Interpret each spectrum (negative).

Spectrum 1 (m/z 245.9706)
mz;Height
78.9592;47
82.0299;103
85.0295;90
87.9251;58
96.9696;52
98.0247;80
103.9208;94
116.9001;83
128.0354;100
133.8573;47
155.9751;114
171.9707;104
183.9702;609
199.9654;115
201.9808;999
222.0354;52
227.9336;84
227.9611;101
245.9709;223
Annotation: Reads as inorganic or metal-containing ion. Confidence 0.80. RT = 527 s Energy setting: 57.

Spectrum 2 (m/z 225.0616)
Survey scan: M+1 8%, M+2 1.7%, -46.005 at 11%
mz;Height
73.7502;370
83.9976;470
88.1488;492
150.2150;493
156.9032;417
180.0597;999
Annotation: Best ion formula, uncertain: C7H13O8-. Some main peaks are unassigned, so the spectrum may be mixed. RT = 534 s Energy setting: 57.

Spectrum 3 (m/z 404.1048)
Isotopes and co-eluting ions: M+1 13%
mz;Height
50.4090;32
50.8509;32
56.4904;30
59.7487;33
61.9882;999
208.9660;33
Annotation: Best ion formula, uncertain: C12H22NO14-. This scan alone may not settle the call. Confidence 0.70. RT = 537 s Energy setting: 57.

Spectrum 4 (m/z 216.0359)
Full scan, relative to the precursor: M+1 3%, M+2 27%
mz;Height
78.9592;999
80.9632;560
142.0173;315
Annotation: Best ion formula, uncertain: C5H12O7P-. What was isolated is the M+1 isotope of that ion. Confidence 0.84. RT = 533 s Energy setting: 57.

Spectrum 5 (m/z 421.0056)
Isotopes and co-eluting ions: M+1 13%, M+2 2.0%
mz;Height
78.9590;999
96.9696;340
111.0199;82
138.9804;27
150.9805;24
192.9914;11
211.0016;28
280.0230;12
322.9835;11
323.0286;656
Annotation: Mass differences fit H3PO4 to 323.0286. Formula candidates: C9H15N2O13P2- (100% of fragment height); C14H9F3N2O8P- (100% of fragment height). Top candidate: [M-H]- of C9H16N2O13P2. Under C9H15N2O13P2-: fragment formulas: 323.0286 C9H12N2O9P-, 111.0199 C4H3N2O2-, 96.9696 H2O4P-, 78.9590 O3P-. RT = 547 s Energy setting: 57.

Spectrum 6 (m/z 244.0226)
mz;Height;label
78.9590;465;O3P- (C5H11NO5 lost)
96.9697;243;H2O4P- (C5H9NO4 lost)
98.9069;60;
99.9257;63;
102.0561;300;C4H8NO2- (CH3O6P lost)
114.9020;73;
117.1163;39;
128.0352;255;C5H6NO3- (H5O5P lost)
146.0457;999;C5H8NO4- (H3PO4 lost)
181.9435;62;
181.9743;60;
199.9851;54;
218.9755;87;
225.9325;207;
Annotation: Best ion formula, uncertain: C5H11NO8P-. Confidence 0.72. RT = 526 s Energy setting: 57.

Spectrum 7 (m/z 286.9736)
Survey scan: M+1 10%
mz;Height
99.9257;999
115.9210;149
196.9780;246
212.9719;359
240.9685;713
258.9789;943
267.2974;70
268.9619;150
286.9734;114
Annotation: Reads as inorganic or metal-containing ion. Confidence 0.80. RT = 527 s Energy setting: 57.

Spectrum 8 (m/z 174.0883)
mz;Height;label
57.0377;44;
63.0581;42;
74.0249;79;C2H4NO2- glycinate
88.0404;105;C3H6NO2- (C3H6N2O lost)
112.0130;45;
131.0460;92;C4H7N2O3- (C2H5N lost)
131.0825;999;C5H11N2O2- (HNCO lost)
145.0620;101;C5H9N2O3- (CH3N lost)
Annotation: Likely Citrulline, NC(=O)NCCCC(N)C(=O)O (C6H13N3O3, [M-H]-). Class: Carboxylic acids and derivatives. Confidence 0.72. RT = 529 s Energy setting: 57.
Possible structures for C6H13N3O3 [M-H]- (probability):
Citrulline, NC(=O)NCCCC(N)C(=O)O 0.72
none of these 0.28

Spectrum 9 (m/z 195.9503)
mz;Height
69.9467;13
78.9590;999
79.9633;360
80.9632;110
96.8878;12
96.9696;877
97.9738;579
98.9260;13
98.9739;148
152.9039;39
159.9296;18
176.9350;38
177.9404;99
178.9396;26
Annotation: Reads as inorganic or metal-containing ion. Confidence 0.80. RT = 551 s Energy setting: 57.

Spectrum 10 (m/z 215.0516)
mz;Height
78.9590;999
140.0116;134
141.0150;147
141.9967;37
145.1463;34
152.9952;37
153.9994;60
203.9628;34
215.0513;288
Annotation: Best ion formula, uncertain: C5H13NO6P-. What was isolated is the M+1 isotope of that ion. Confidence 0.83. The spectrum may be mixed. RT = 532 s Energy setting: 57.

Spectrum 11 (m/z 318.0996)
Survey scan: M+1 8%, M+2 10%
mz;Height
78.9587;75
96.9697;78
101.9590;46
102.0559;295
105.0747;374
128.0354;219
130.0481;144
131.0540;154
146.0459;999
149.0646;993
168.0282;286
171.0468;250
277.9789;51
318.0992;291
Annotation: Unassigned. RT = 526 s Energy setting: 57.

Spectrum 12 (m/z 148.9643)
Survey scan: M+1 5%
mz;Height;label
50.5131;38;
51.1195;40;
56.0905;36;
60.4493;36;
62.9642;39;
64.7764;38;
66.4718;41;
78.9590;999;O3P- (C3H2O2 lost)
132.2663;49;
148.9644;866;C3H2O5P- (precursor)
Annotation: C3H2O5P-; most likely C3H3O5P as [M-H]-. No structure assigned. Confidence 0.89. RT = 546 s Energy setting: 57.
Possible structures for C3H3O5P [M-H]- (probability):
2-oxo-3-phosphopropanoic acid, O=C(O)C(=O)CP(=O)=O 0.13
3-phosphonoprop-2-ynoic acid, O=C(O)C#CP(=O)(O)O 0.08
C#CC(=O)OP(=O)(O)O (in silico) 0.07
CC(=O)C12OP(=O)(O1)O2 0.05
none of these 0.67

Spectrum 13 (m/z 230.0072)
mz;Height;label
78.9591;999;O3P- (C4H9NO5 lost)
88.0403;149;C3H6NO2- (CH3O6P lost)
96.9696;103;H2O4P- (C4H7NO4 lost)
115.0037;80;C4H3O4- (H6NO4P lost)
132.0303;667;C4H6NO4- (H3PO4 lost)
138.9799;75;C2H4O5P- (C2H5NO3 lost)
147.0667;40;
212.0038;147;
Annotation: C4H9NO8P-; most likely C4H10NO8P as [M-H]-. No structure assigned. Confidence 0.81. RT = 551 s Energy setting: 57.
Possible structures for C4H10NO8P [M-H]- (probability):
2-amino-3,4-dihydroxy-4-phosphonooxybutanoic acid, NC(C(=O)O)C(O)C(O)OP(=O)(O)O 0.17
O=C(O)C(NO)C(O)COP(=O)(O)O (in silico) 0.04
NC(CC(O)(O)OP(=O)(O)O)C(=O)O (in silico) 0.03
none of these 0.76

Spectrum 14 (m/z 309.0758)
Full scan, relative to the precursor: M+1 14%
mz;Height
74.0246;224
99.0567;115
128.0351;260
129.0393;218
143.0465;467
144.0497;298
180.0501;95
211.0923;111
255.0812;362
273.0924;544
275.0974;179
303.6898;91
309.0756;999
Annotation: No confident match or formula. RT = 543 s Energy setting: 57.

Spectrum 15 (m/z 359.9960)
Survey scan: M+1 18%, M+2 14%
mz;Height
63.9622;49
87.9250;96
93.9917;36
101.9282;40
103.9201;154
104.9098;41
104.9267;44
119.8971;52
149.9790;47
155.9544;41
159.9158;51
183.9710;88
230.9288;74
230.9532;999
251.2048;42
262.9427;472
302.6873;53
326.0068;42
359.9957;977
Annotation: Reads as inorganic or metal-containing ion. Confidence 0.80. RT = 541 s Energy setting: 57.

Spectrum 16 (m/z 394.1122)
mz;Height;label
78.9588;999;O3P-
88.9038;357;
135.0897;372;
214.0475;735;C9H10O6-•
388.7409;501;
Annotation: Best ion formula, uncertain: C11H25NO12P-. Confidence 0.78. RT = 532 s Energy setting: 57.

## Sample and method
Source: Homo sapiens
Mass spectrometer: Thermo Q Exactive HF hybrid Orbitrap
Treatment: mock infection (DMEM only)
Material: A549 cells
Strain: A549
Time: 4 days
Run details: genotype: Human
Title: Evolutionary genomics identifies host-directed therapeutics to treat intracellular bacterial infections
